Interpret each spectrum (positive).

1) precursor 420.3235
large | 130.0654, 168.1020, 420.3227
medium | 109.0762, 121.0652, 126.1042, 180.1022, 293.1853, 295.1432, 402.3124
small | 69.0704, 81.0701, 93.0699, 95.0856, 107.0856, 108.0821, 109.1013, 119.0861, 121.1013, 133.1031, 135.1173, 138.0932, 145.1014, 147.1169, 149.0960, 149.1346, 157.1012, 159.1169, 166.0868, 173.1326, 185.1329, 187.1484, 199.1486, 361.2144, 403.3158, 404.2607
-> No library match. Candidate ion formulas, none certain: C24H42N3O3+ (92% of fragment height). The first would be C24H41N3O3 as [M+H]+. If C24H42N3O3+: fragment formulas: 402.3124 C24H40N3O2+, 293.1853 C16H25N2O3+, 199.1486 C15H19+, 187.1484 C14H19+, 185.1329 C14H17+, 180.1022 C10H14NO2+, 173.1326 C13H17+, 168.1020 C9H14NO2+, 166.0868 C9H12NO2+, 159.1169 C12H15+, 157.1012 C12H13+, 149.0960 C10H13O+, 147.1169 C11H15+, 145.1014 C11H13+, 135.1173 C10H15+, 130.0654 C9H8N+, 121.0652 C8H9O+, 119.0861 C9H11+, 109.1013 C8H13+, 109.0762 C6H9N2+, 108.0821 C7H10N+, 107.0856 C8H11+, 95.0856 C7H11+, 93.0699 C7H9+, 81.0701 C6H9+, 69.0704 C5H9+. Mass differences fit H2O to 402.3124. It comes off at 4.3 min.

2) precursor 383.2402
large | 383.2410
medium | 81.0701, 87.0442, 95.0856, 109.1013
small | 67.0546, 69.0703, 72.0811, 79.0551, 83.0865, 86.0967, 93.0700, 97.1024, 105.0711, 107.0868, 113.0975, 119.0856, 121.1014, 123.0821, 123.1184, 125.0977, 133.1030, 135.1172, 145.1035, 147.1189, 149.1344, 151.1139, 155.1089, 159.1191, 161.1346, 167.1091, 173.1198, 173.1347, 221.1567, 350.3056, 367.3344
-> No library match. No confident formula. Low-mass fragments fit 135.1172 C10H15+, 119.0856 C9H11+, 109.1013 C8H13+, 107.0868 C8H11+, 105.0711 C8H9+, 97.1024 C7H13+, 95.0856 C7H11+, 93.0700 C7H9+, 87.0442 C4H7O2+, 86.0967 C5H12N+, 83.0865 C6H11+, 81.0701 C6H9+, 79.0551 C6H7+, 72.0811 C4H10N+, 69.0703 C5H9+, 67.0546 C5H7+. It comes off at 4.3 min.

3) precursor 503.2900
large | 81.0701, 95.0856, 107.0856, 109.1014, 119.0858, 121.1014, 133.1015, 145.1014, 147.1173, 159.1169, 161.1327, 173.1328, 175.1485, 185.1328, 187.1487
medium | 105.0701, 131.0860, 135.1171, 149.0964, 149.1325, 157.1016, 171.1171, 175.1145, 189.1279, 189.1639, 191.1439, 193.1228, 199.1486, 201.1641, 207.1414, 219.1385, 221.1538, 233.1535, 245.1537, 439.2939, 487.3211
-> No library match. No confident formula. Low-mass fragments fit 173.1328 C13H17+, 171.1171 C13H15+, 161.1327 C12H17+, 159.1169 C12H15+, 157.1016 C12H13+, 149.1325 C11H17+, 147.1173 C11H15+, 145.1014 C11H13+, 135.1171 C10H15+, 133.1015 C10H13+, 131.0860 C10H11+, 119.0858 C9H11+, 109.1014 C8H13+, 107.0856 C8H11+, 105.0701 C8H9+, 95.0856 C7H11+, 81.0701 C6H9+. It comes off at 4.3 min.

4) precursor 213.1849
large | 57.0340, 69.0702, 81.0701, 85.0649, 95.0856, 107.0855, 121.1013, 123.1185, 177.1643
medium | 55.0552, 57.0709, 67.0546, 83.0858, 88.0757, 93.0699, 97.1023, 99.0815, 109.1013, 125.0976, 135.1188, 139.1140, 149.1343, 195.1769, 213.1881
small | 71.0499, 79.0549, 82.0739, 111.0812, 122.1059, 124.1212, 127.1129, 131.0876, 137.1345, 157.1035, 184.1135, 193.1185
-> C13H25O2+; most likely C13H24O2 as [M+H]+. No structure assigned. (p = 0.89). It comes off at 4.3 min.
Peaks: 55.0552 = C4H7+; 57.0340 = C3H5O+; 57.0709 = C4H9+; 67.0546 = C5H7+; 69.0702 = C5H9+; 71.0499 = C4H7O+; 79.0549 = C6H7+; 81.0701 = C6H9+; 83.0858 = C6H11+; 85.0649 = C5H9O+; 93.0699 = C7H9+; 95.0856 = C7H11+; 97.1023 = C7H13+; 99.0815 = C6H11O+; 107.0855 = C8H11+; 109.1013 = C8H13+; 111.0812 = C7H11O+; 127.1129 = C8H15O+; 177.1643 = C13H21+

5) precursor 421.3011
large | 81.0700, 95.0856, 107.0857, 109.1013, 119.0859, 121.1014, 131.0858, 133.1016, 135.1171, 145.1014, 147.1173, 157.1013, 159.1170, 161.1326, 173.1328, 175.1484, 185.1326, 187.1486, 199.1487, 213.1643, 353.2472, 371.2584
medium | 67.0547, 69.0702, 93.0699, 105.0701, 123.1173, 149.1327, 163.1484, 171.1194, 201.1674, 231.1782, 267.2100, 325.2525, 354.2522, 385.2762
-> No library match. No confident formula. Low-mass fragments fit 173.1328 C13H17+, 163.1484 C12H19+, 161.1326 C12H17+, 159.1170 C12H15+, 157.1013 C12H13+, 149.1327 C11H17+, 147.1173 C11H15+, 145.1014 C11H13+, 135.1171 C10H15+, 133.1016 C10H13+, 131.0858 C10H11+, 123.1173 C9H15+, 119.0859 C9H11+, 109.1013 C8H13+, 107.0857 C8H11+, 105.0701 C8H9+, 95.0856 C7H11+, 93.0699 C7H9+, 81.0700 C6H9+, 69.0702 C5H9+, 67.0547 C5H7+. It comes off at 4.4 min.

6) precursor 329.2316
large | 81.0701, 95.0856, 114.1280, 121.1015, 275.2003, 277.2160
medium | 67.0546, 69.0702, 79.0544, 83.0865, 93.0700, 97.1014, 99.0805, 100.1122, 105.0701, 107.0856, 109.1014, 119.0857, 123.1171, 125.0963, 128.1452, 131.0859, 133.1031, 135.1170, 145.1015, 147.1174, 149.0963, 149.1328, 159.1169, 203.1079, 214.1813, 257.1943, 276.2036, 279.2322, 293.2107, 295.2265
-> Tentative composition C18H33O5+. (p = 0.79). It comes off at 4.4 min.
Peaks: 67.0546 = C5H7+; 69.0702 = C5H9+; 79.0544 = C6H7+; 81.0701 = C6H9+; 83.0865 = C6H11+; 93.0700 = C7H9+; 95.0856 = C7H11+; 97.1014 = C7H13+; 99.0805 = C6H11O+; 105.0701 = C8H9+; 107.0856 = C8H11+; 109.1014 = C8H13+; 119.0857 = C9H11+; 123.1171 = C9H15+; 125.0963 = C8H13O+; 131.0859 = C10H11+; 135.1170 = C10H15+; 145.1015 = C11H13+; 147.1174 = C11H15+; 149.0963 = C10H13O+; 149.1328 = C11H17+; 159.1169 = C12H15+; 275.2003 = C18H27O2+; 293.2107 = C18H29O3+

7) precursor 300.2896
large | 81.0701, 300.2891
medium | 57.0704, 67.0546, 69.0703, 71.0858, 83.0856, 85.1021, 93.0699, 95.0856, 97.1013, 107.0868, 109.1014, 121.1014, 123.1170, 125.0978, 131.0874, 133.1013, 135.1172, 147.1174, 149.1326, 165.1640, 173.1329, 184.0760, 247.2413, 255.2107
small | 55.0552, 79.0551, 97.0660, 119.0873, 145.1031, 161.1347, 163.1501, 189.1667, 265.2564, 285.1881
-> C18H38NO2+; most likely C18H34O2 as [M+NH4]+. No structure assigned. (p = 0.76). It comes off at 4.4 min.
Peaks: 55.0552 = C4H7+; 57.0704 = C4H9+; 67.0546 = C5H7+; 69.0703 = C5H9+; 71.0858 = C5H11+; 79.0551 = C6H7+; 81.0701 = C6H9+; 83.0856 = C6H11+; 85.1021 = C6H13+; 93.0699 = C7H9+; 95.0856 = C7H11+; 97.0660 = C6H9O+; 97.1013 = C7H13+; 107.0868 = C8H11+; 109.1014 = C8H13+; 123.1170 = C9H15+; 133.1013 = C10H13+; 135.1172 = C10H15+; 147.1174 = C11H15+; 149.1326 = C11H17+; 247.2413 = C18H31+; 300.2891 = C18H38NO2+ (precursor)

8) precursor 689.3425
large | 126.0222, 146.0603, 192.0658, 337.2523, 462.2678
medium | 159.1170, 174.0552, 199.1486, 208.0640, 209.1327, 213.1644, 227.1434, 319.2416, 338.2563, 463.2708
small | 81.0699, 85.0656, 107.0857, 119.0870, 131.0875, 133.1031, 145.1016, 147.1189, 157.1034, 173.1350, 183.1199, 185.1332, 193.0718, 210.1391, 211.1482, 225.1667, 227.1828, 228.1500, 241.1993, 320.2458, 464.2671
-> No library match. No confident formula. Low-mass fragments fit 159.1170 C12H15+, 145.1016 C11H13+, 107.0857 C8H11+, 85.0656 C5H9O+, 81.0699 C6H9+. It comes off at 4.5 min.

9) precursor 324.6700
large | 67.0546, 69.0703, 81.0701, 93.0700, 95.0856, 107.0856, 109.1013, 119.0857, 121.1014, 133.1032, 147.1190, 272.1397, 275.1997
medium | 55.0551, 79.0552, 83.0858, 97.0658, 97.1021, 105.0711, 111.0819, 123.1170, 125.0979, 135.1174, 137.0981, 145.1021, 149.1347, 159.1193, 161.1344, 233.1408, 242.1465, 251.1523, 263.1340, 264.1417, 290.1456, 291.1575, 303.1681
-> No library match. No confident formula. Low-mass fragments fit 123.1170 C9H15+, 119.0857 C9H11+, 109.1013 C8H13+, 107.0856 C8H11+, 105.0711 C8H9+, 97.1021 C7H13+, 97.0658 C6H9O+, 95.0856 C7H11+, 93.0700 C7H9+, 83.0858 C6H11+, 81.0701 C6H9+, 79.0552 C6H7+, 69.0703 C5H9+, 67.0546 C5H7+, 55.0551 C4H7+. It comes off at 4.5 min.

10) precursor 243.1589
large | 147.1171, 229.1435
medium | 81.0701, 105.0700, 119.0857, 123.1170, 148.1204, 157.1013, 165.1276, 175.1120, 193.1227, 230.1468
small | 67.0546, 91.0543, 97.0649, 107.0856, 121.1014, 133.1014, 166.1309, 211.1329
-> Tentatively the lipid FA 12:2;O2 methyl ester (C13H22O4, [M+H]+). (p = 0.54). It comes off at 4.5 min.
Peaks: 67.0546 = C5H7+; 81.0701 = C6H9+; 91.0543 = C7H7+; 97.0649 = C6H9O+; 105.0700 = C8H9+; 107.0856 = C8H11+; 119.0857 = C9H11+; 123.1170 = C9H15+; 133.1014 = C10H13+; 147.1171 = C11H15+; 157.1013 = C12H13+; 165.1276 = C11H17O+; 175.1120 = C12H15O+; 193.1227 = C12H17O2+; 211.1329 = C12H19O3+; 229.1435 = C12H21O4+

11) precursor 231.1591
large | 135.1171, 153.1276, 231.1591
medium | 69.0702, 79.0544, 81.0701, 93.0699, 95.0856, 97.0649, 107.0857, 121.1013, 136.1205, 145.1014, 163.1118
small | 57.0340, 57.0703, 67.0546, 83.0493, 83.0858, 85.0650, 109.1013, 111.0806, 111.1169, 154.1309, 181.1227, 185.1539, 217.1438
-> [M+H]+ of C12H22O4; a weak lead is 11-methoxy-11-oxoundecanoic acid, COC(=O)CCCCCCCCCC(=O)O or something close to it. (p = 0.51). It comes off at 4.5 min.
Peaks: 57.0340 = C3H5O+; 57.0703 = C4H9+; 67.0546 = C5H7+; 69.0702 = C5H9+; 79.0544 = C6H7+; 81.0701 = C6H9+; 83.0493 = C5H7O+; 83.0858 = C6H11+; 85.0650 = C5H9O+; 93.0699 = C7H9+; 95.0856 = C7H11+; 97.0649 = C6H9O+; 107.0857 = C8H11+; 109.1013 = C8H13+; 111.0806 = C7H11O+; 111.1169 = C8H15+; 135.1171 = C10H15+; 145.1014 = C11H13+; 153.1276 = C10H17O+; 163.1118 = C11H15O+; 181.1227 = C11H17O2+; 185.1539 = C11H21O2+; 217.1438 = C11H21O4+; 231.1591 = C12H23O4+ (precursor)
Structure candidates for C12H22O4 [M+H]+, most likely first: 11-methoxy-11-oxoundecanoic acid, COC(=O)CCCCCCCCCC(=O)O, p=22%; Dodecanedioic acid, O=C(O)CCCCCCCCCCC(=O)O, p=13%; something else, p=65%

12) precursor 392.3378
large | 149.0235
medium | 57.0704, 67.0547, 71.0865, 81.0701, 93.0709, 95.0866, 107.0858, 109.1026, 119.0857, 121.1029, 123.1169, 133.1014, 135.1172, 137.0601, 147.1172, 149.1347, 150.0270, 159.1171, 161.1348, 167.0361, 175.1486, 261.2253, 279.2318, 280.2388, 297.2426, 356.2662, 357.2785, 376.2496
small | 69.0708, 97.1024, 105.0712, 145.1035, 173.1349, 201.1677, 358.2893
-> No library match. No confident formula. Low-mass fragments fit 159.1171 C12H15+, 147.1172 C11H15+, 135.1172 C10H15+, 133.1014 C10H13+, 123.1169 C9H15+, 119.0857 C9H11+, 107.0858 C8H11+, 105.0712 C8H9+, 97.1024 C7H13+, 95.0866 C7H11+, 93.0709 C7H9+, 81.0701 C6H9+, 71.0865 C5H11+, 69.0708 C5H9+, 67.0547 C5H7+, 57.0704 C4H9+. It comes off at 4.5 min.

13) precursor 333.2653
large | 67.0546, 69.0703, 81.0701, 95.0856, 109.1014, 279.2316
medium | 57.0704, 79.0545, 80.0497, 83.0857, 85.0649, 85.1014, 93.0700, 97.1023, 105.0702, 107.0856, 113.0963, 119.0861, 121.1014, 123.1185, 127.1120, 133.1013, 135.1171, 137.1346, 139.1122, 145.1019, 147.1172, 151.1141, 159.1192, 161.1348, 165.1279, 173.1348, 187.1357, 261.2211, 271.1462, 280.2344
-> Tentative composition C18H37O5+. This scan alone may not settle the call. (p = 0.73). It comes off at 4.5 min.
Peaks: 57.0704 = C4H9+; 67.0546 = C5H7+; 69.0703 = C5H9+; 79.0545 = C6H7+; 81.0701 = C6H9+; 83.0857 = C6H11+; 85.0649 = C5H9O+; 85.1014 = C6H13+; 93.0700 = C7H9+; 95.0856 = C7H11+; 97.1023 = C7H13+; 105.0702 = C8H9+; 107.0856 = C8H11+; 109.1014 = C8H13+; 113.0963 = C7H13O+; 119.0861 = C9H11+; 127.1120 = C8H15O+; 133.1013 = C10H13+; 135.1171 = C10H15+; 139.1122 = C9H15O+; 145.1019 = C11H13+; 147.1172 = C11H15+; 165.1279 = C11H17O+; 261.2211 = C18H29O+; 279.2316 = C18H31O2+

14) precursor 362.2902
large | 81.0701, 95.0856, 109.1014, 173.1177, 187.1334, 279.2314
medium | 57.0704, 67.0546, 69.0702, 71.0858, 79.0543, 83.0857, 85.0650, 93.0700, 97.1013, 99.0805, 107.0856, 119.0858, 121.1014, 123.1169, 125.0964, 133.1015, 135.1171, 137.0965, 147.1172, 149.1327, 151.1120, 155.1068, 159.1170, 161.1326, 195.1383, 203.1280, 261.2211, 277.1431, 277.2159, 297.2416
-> C19H40NO5+; most likely C19H36O5 as [M+NH4]+. No structure assigned. Class: Fatty Acyls. This scan alone may not settle the call. (p = 0.90). It comes off at 4.5 min.
Peaks: 57.0704 = C4H9+; 67.0546 = C5H7+; 69.0702 = C5H9+; 71.0858 = C5H11+; 79.0543 = C6H7+; 81.0701 = C6H9+; 83.0857 = C6H11+; 85.0650 = C5H9O+; 93.0700 = C7H9+; 95.0856 = C7H11+; 97.1013 = C7H13+; 99.0805 = C6H11O+; 107.0856 = C8H11+; 109.1014 = C8H13+; 119.0858 = C9H11+; 123.1169 = C9H15+; 125.0964 = C8H13O+; 133.1015 = C10H13+; 135.1171 = C10H15+; 137.0965 = C9H13O+; 147.1172 = C11H15+; 149.1327 = C11H17+; 151.1120 = C10H15O+; 155.1068 = C9H15O2+; 159.1170 = C12H15+; 161.1326 = C12H17+; 173.1177 = C9H17O3+; 187.1334 = C10H19O3+; 195.1383 = C12H19O2+; 203.1280 = C10H19O4+; 261.2211 = C18H29O+; 277.2159 = C18H29O2+; 279.2314 = C18H31O2+; 297.2416 = C18H33O3+

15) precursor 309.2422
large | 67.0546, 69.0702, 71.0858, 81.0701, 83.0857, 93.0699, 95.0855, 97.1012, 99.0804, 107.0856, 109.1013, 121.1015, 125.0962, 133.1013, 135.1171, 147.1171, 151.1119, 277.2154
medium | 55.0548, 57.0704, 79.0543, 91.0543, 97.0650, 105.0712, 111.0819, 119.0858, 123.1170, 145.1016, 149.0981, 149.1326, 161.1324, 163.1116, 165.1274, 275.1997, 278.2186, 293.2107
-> Tentatively the lipid FA 18:3;O methyl ester (C19H32O3, [M+H]+). (p = 0.62). It comes off at 4.5 min.
Peaks: 55.0548 = C4H7+; 57.0704 = C4H9+; 67.0546 = C5H7+; 69.0702 = C5H9+; 71.0858 = C5H11+; 79.0543 = C6H7+; 81.0701 = C6H9+; 83.0857 = C6H11+; 91.0543 = C7H7+; 93.0699 = C7H9+; 95.0855 = C7H11+; 97.0650 = C6H9O+; 97.1012 = C7H13+; 99.0804 = C6H11O+; 105.0712 = C8H9+; 107.0856 = C8H11+; 109.1013 = C8H13+; 119.0858 = C9H11+; 123.1170 = C9H15+; 125.0962 = C8H13O+; 133.1013 = C10H13+; 135.1171 = C10H15+; 145.1016 = C11H13+; 147.1171 = C11H15+; 149.1326 = C11H17+; 151.1119 = C10H15O+; 161.1324 = C12H17+; 163.1116 = C11H15O+; 165.1274 = C11H17O+; 275.1997 = C18H27O2+; 277.2154 = C18H29O2+; 293.2107 = C18H29O3+

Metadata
Species: Mus musculus
Acquired on: Q Exactive
Medium: high-fat diet
Genotype: Ldlr knockout
Method: RPLC positive mode Q Exactive
Health: obstructive sleep apnea model
Material: feces
Treatment: intermittent hypoxia and hypercapnia
Time: age 10 weeks
Project: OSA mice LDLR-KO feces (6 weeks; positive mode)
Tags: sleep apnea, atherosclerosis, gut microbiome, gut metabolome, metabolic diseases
